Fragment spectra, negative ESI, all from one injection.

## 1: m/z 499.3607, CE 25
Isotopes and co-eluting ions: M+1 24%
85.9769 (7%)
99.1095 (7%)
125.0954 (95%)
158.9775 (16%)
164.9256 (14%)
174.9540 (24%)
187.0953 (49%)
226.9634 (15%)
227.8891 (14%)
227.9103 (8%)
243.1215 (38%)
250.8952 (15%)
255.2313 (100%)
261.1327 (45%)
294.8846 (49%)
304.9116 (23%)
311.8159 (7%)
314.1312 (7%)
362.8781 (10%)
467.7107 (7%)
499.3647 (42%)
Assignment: Tentative formulas, best first: C22H52N4O6P- 0.44. Eluted at 0.1 min.

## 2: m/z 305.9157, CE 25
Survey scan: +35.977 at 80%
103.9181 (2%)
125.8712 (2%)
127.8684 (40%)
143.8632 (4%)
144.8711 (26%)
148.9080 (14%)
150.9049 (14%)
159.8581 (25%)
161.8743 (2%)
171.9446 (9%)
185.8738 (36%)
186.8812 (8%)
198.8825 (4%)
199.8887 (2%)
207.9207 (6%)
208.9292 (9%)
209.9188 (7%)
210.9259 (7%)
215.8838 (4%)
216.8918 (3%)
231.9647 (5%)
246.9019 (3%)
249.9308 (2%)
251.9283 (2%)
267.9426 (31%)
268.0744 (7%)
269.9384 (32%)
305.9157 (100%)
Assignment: Likely inorganic or metal-containing ion. Eluted at 0.9 min.

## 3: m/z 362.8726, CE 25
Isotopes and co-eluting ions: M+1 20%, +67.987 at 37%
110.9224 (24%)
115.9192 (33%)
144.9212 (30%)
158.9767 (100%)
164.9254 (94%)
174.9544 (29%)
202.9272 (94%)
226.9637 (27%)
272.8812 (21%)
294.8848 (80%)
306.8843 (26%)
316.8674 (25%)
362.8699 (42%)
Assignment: Likely inorganic or metal-containing ion. Eluted at 0.8 min.

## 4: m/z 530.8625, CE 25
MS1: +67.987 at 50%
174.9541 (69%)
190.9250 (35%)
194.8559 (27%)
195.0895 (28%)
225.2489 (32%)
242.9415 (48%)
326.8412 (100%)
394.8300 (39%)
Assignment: Likely inorganic or metal-containing ion. Eluted at 0.4 min.

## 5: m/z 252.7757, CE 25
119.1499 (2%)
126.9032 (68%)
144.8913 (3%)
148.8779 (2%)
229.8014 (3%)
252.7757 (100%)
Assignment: Likely inorganic or metal-containing ion. Eluted at 0.9 min.

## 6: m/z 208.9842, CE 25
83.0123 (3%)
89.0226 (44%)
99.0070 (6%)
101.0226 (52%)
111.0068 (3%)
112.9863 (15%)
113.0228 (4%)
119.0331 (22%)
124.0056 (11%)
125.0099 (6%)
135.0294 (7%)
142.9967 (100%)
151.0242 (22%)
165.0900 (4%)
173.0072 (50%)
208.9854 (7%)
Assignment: Main product ions: 173.0072 C6H5O6-, 142.9967 C5H3O5-, 112.9863 C4HO4-, 101.0226 C4H5O3-. Tentative composition C6H6ClO6-. Eluted at 1.0 min.
Ranked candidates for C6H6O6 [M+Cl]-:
  Dehydroascorbic acid, O=C1OC(C(O)CO)C(=O)C1=O (21%)
  something else (79%)

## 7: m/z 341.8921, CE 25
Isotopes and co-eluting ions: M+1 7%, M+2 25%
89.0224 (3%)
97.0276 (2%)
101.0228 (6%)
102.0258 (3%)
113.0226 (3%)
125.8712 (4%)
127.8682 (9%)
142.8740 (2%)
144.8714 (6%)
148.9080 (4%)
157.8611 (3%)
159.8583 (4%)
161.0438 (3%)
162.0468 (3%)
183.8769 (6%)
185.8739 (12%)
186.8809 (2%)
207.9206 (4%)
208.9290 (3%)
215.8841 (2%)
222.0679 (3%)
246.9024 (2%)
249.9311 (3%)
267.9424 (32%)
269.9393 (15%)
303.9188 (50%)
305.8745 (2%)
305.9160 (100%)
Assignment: Likely inorganic or metal-containing ion. Eluted at 0.9 min.

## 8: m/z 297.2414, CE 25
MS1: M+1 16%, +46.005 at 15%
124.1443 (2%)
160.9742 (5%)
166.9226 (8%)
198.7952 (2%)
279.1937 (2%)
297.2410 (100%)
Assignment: Tentative composition C18H33O3-. Eluted at 0.1 min.

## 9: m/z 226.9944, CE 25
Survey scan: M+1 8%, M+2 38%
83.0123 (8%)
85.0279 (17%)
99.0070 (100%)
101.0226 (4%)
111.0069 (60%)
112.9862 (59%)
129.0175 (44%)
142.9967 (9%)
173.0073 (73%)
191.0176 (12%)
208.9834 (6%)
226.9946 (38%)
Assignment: Losses from the precursor: HCl to 191.0176, H3PO4 to 129.0175. Eluted at 0.9 min.

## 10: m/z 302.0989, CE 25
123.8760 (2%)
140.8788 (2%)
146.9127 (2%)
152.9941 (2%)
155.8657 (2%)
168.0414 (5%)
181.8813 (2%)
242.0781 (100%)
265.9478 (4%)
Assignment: Assigned ions: 242.0781 C7H17NO6P-, 168.0414 C4H11NO4P-. Likely Glycero-3-phosphocholine, C[N+](C)(C)CCOP(=O)([O-])OCC(O)CO (C8H20NO6P, [M+HCOO]-). Eluted at 1.0 min.
Ranked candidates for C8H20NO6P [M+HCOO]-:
  Glycero-3-phosphocholine, C[N+](C)(C)CCOP(=O)([O-])OCC(O)CO (73%)
  something else (27%)

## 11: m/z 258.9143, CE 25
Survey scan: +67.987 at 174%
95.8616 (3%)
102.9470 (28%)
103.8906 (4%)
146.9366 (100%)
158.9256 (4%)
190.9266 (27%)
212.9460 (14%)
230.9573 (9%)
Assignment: Likely inorganic or metal-containing ion. Eluted at 0.8 min.

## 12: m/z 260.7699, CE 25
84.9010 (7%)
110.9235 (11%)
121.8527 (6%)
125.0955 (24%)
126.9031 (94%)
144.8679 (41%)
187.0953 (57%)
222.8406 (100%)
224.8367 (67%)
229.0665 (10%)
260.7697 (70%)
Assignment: Likely inorganic or metal-containing ion. Eluted at 0.9 min.

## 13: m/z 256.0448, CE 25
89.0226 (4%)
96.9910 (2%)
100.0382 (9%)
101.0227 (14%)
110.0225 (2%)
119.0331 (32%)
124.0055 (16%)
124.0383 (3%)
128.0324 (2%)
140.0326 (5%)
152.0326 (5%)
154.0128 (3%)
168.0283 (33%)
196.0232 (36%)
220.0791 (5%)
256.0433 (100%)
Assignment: Losses from the precursor: C2H4O2 to 196.0232. The spectrum may be mixed. Eluted at 1.0 min.

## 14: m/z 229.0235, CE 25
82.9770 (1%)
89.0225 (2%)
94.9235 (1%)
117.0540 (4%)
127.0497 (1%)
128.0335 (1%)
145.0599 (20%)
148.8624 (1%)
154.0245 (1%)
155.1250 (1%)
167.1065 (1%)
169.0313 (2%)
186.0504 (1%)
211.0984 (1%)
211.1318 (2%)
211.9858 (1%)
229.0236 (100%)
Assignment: Likely inorganic or metal-containing ion. This scan alone may not settle the call. Eluted at 1.1 min.

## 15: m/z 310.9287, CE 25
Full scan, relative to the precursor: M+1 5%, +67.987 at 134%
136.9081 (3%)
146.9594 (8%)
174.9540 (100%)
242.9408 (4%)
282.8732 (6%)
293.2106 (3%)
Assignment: Likely inorganic or metal-containing ion. Eluted at 0.3 min.

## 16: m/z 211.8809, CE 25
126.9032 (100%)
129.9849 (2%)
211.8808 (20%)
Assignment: Likely inorganic or metal-containing ion. Eluted at 0.7 min.

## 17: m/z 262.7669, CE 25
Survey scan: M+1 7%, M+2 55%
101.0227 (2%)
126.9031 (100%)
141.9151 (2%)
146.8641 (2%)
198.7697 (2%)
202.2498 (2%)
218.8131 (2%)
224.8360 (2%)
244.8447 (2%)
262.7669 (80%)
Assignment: Likely inorganic or metal-containing ion. This scan alone may not settle the call. Eluted at 0.9 min.

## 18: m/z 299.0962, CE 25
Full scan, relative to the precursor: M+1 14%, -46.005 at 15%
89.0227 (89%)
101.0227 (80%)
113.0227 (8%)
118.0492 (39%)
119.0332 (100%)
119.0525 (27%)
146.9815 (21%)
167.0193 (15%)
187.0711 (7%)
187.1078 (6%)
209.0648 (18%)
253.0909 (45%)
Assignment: The ion is C10H19O10-. This scan alone may not settle the call. Eluted at 1.0 min.

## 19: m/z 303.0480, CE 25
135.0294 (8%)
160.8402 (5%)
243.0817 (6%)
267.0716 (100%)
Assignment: Likely Inosine, O=c1nc[nH]c2c1ncn2C1OC(CO)C(O)C1O (C10H12N4O5, [M+Cl]-). Eluted at 0.9 min.
Ranked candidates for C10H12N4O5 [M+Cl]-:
  Inosine, O=c1nc[nH]c2c1ncn2C1OC(CO)C(O)C1O (74%)
  Allopurinol riboside, OCC1OC(n2ncc3c(O)ncnc32)C(O)C1O (12%)
  something else (14%)

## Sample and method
Source: Mus musculus
Acquired on: Thermo Q Exactive Plus Orbitrap
Sample metadata: genotype: LBP overexpression knock-in (LBP KI/KI); method: negative mode, reversed phase C18; treatment: high-fat diet; time: 16 weeks; material: liver; chromatography: Reversed phase; ACQUITY UPLC CSH C18 (100 x 2.1mm,1.7um)
Study: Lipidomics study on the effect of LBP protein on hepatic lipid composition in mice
